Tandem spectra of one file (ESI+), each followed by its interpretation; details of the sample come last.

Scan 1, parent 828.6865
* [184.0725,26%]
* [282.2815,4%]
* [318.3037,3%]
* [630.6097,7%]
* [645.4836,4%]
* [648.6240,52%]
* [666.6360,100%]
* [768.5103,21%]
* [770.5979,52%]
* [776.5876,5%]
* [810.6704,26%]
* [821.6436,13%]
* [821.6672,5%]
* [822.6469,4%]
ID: Losses from the precursor: C6H10O5 to 666.6360, C6H12O6 to 648.6240. Tentative composition C48H94NO9+. Retention 465 s.

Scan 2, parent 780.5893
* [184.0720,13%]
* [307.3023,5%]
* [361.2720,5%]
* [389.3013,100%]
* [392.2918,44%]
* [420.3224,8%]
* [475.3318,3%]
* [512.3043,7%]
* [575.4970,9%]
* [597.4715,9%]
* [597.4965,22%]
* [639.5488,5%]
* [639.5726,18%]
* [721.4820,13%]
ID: Losses from the precursor: C2H8NO4P to 639.5726. The ion is C45H83NO7P+. Retention 467 s.

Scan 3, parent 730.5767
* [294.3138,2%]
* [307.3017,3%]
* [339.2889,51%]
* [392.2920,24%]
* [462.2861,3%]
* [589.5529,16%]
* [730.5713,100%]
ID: A weak lead: PE O-36:2, C41H80NO7P, [M+H]+. Retention 468 s.

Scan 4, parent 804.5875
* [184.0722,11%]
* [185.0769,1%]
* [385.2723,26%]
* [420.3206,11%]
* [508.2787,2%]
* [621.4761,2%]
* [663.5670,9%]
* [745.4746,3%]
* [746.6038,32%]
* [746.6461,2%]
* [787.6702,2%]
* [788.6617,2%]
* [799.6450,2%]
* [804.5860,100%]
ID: The ion is C47H83NO7P+. Class: Glycerophospholipids. Retention 469 s.

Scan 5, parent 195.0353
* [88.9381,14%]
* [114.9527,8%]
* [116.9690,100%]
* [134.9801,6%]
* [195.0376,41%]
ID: Reads as inorganic or metal-containing ion. Retention 476 s.

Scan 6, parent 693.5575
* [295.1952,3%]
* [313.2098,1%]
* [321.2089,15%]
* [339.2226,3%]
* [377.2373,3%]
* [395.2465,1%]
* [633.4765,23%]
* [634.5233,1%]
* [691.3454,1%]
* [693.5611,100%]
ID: Tentative composition C40H78NaO7+. This ion alone may not settle the call. Retention 482 s.

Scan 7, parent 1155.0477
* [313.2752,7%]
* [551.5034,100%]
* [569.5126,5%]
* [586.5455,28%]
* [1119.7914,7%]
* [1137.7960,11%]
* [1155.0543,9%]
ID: The ion is C70H140NO10+. This ion alone may not settle the call. Some main peaks are unassigned, so the spectrum may be mixed. Retention 483 s.

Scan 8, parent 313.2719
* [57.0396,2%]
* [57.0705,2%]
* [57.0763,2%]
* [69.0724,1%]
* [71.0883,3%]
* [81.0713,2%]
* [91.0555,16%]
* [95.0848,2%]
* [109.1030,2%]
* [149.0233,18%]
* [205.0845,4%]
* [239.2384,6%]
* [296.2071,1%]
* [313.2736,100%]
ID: Tentative composition C19H37O3+. May be an in-source fragment. Retention 484 s.

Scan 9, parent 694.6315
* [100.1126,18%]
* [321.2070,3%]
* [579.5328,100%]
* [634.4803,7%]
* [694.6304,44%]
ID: Assigned ions: 579.5328 C37H71O4+, 100.1126 C6H14N+. Tentative composition C43H84NO5+. Retention 484 s.

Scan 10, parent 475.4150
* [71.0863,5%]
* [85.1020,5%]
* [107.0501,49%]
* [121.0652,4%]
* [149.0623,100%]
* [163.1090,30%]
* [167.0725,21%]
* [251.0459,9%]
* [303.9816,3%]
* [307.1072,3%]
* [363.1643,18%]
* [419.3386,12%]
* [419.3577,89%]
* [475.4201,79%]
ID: Fragments with one fitting formula: 107.0501 C7H7O+, 85.1020 C6H13+. Retention 496 s.

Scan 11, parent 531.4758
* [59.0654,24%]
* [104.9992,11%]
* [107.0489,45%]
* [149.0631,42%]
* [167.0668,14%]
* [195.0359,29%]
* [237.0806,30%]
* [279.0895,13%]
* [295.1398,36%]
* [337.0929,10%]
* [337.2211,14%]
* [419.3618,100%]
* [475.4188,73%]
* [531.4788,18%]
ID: Tentative composition C35H63O3+. A better scan would help confirm this. Retention 497 s.

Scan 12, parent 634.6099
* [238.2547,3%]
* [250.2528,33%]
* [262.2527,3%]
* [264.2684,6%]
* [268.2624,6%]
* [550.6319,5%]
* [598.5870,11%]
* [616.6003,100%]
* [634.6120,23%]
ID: Losses from the precursor: H2O to 616.6003. C41H80NO3+; most likely C41H79NO3 as [M+H]+. No structure assigned. Retention 500 s.

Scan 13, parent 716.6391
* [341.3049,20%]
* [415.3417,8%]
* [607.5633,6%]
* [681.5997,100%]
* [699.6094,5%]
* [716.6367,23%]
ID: Peaks explained: 681.5997 C42H81O6+, 607.5633 C39H75O4+, 415.3417 C24H47O5+, 341.3049 C21H41O3+. Tentatively CCCCCCCCCCCCCCCCCC(=O)OCC(O)COCC(CO)OC(=O)CCCCCCCCCCCCCCCCC or a related isomer (C42H82O7, [M+NH4]+). Class: Glycerolipids. Retention 507 s.
Structure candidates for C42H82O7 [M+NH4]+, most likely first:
CCCCCCCCCCCCCCCCCC(=O)OCC(O)COCC(O)COC(=O)CCCCCCCCCCCCCCCCC, p=12%
CCCCCCCCCCCCCCCCCC(=O)OCC(COCC(O)CO)OC(=O)CCCCCCCCCCCCCCCCC, p=7%
CCCCCCCCCCCCCCCCCC(=O)OC(CO)COCC(CO)OC(=O)CCCCCCCCCCCCCCCCC, p=6%
CCCCCCCCCCCCCCCCCC(=O)OCC(O)COCC(CO)OC(=O)CCCCCCCCCCCCCCCCC, p=4%
CCCCCCCCCCCCCCCCCC(=O)OCC(COC(=O)CCCCCCCCCCCCCCCCC)OCC(O)CO (in silico), p=3%
not listed, p=68%

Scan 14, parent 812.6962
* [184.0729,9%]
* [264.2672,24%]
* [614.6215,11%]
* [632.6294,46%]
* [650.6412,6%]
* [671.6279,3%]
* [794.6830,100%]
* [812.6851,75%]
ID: The ion is C48H94NO8+. Retention 508 s.

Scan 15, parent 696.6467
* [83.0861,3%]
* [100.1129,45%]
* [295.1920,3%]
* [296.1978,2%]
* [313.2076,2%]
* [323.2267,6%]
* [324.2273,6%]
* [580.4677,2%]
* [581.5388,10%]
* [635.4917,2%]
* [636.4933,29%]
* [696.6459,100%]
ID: Fragments with one fitting formula: 100.1129 C6H14N+, 83.0861 C6H11+. Retention 511 s.

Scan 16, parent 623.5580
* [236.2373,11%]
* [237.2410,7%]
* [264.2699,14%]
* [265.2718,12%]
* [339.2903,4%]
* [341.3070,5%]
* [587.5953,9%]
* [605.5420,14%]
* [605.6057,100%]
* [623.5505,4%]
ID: The ion is C39H75O5+. Some main peaks are unassigned, so the spectrum may be mixed. Retention 515 s.

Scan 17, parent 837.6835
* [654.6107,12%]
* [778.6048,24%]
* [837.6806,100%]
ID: Tentative composition C47H95N2NaO6P+. A better scan would help confirm this. Retention 521 s.

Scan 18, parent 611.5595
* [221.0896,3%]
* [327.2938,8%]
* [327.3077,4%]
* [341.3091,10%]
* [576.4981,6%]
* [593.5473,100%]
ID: The ion is C38H75O5+. A better scan would help confirm this. Retention 525 s.

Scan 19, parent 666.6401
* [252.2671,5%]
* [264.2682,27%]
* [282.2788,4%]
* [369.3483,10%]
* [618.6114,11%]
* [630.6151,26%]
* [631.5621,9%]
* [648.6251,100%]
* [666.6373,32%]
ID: Tentative composition C42H84NO4+. A better scan would help confirm this. Retention 525 s.

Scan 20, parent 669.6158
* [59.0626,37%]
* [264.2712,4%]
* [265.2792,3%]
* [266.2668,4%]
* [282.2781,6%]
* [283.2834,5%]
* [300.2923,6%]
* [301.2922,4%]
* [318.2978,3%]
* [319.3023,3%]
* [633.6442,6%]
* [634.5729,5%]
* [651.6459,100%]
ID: Tentative composition C40H81N2O5+. This ion alone may not settle the call. Retention 526 s.

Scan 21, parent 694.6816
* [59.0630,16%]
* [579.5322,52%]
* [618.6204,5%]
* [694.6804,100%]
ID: Reads as inorganic or metal-containing ion. Retention 526 s.

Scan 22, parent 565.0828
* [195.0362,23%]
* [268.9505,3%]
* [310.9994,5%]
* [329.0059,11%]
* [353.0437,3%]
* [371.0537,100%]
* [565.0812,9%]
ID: Tentative formulas, best first: C27H22N2O8PS+, score 0.10. Retention 528 s.

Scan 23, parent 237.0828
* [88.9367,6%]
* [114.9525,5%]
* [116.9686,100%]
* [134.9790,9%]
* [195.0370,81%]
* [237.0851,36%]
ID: Reads as calcium adduct ion (CaC8H21O3S+). Retention 530 s.

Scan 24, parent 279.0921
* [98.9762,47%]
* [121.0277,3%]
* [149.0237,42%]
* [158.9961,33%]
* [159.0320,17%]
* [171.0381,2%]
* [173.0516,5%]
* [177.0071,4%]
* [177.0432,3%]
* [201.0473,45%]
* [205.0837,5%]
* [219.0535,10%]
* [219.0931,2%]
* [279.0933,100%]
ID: Losses from the precursor: C6H6 to 201.0473. The ion is C18H16OP+. Some main peaks are unassigned, so the spectrum may be mixed. Retention 530 s.

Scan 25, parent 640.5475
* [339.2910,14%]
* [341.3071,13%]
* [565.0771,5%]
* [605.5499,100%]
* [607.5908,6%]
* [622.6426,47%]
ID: Reads as inorganic or metal-containing ion. Retention 533 s.

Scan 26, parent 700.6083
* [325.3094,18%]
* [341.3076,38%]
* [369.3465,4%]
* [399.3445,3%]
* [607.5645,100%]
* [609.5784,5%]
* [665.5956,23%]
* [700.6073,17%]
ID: Main product ions: 607.5645 C39H75O4+, 341.3076 C21H41O3+, 325.3094 C21H41O2+. Tentative composition C41H82NO7+. Class: Glycerolipids. Retention 533 s.

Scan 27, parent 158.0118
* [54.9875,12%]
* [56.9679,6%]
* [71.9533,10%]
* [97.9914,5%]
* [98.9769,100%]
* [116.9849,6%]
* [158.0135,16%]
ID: Reads as inorganic or metal-containing ion. Retention 550 s.

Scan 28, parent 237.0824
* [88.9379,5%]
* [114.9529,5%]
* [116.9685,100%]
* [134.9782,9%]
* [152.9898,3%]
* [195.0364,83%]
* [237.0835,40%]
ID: Reads as calcium adduct ion (CaC8H21O3S+). Retention 550 s.

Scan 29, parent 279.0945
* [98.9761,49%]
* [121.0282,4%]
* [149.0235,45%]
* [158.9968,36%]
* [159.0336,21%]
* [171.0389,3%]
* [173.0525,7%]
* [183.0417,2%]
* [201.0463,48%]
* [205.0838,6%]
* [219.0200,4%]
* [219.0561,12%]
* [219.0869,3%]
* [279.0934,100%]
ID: The ion is C18H16OP+. Some main peaks are unassigned, so the spectrum may be mixed. Retention 550 s.

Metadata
Organism or sample type: Homo sapiens
Material: fasted plasma
Clinical group: healthy control
Method: positive mode QTOF
Study: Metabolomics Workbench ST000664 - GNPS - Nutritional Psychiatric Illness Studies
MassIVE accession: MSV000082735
